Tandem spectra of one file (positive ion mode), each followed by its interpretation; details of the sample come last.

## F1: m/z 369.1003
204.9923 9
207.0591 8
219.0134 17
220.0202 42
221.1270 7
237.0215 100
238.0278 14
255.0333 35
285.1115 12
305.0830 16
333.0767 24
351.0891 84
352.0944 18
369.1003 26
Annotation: Losses from the precursor: H2O to 351.0891, CH2O2 + H2O to 305.0830. Eluted at 3.5 min.

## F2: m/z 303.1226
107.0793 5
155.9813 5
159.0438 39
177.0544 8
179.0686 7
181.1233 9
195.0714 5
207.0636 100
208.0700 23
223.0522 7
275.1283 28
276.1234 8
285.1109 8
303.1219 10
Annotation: Composition C17H19O5+; not identified further. Likely class: Isocoumarans. Estimated probability 0.99. Eluted at 4.4 min.
Structure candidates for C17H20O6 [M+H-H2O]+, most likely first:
mycophenolic acid, COc1c(C)c2c(c(O)c1CC=C(C)CCC(=O)O)C(=O)OC2 (0.30)
COc1c(C)c2c(c(O)c1CC=CCCCC(=O)O)C(=O)OC2 (0.04)
other (0.66)
Peak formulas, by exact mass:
m/z 159.0438 C10H7O2+
m/z 177.0544 C10H9O3+
m/z 179.0686 C10H11O3+
m/z 207.0636 C11H11O4+
m/z 285.1109 C17H17O4+
m/z 303.1219 C17H19O5+ (precursor)

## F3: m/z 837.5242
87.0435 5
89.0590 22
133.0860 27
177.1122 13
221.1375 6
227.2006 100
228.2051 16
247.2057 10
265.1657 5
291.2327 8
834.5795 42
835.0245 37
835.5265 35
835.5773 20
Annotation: Fragments with one fitting formula: 133.0860 C6H13O3+, 89.0590 C4H9O2+, 87.0435 C4H7O2+. Commonly read as 133.0860 (polyethylene glycol unit), 89.0590 (polyethylene glycol unit), though other structures fit. Eluted at 6.2 min.

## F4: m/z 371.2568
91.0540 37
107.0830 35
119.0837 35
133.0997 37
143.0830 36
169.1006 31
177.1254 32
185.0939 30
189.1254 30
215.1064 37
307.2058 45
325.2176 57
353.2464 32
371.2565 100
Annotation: Ion formula probably C22H36NaO3+. Another ion of the same compound would help confirm this. Eluted at 7.1 min.

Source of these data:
Organism: Homo sapiens
Instrument: maXis impact HD
Preparation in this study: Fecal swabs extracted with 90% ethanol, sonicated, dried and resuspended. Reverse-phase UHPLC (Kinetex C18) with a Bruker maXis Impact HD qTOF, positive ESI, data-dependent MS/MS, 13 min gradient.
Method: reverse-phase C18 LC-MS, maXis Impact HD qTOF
Extract: 90% ethanol-water
Material: stool (fecal swab)
Project: American Gut Phase 1 - Metabolomics
Tags: human, stool, fecal, metabolome
Repository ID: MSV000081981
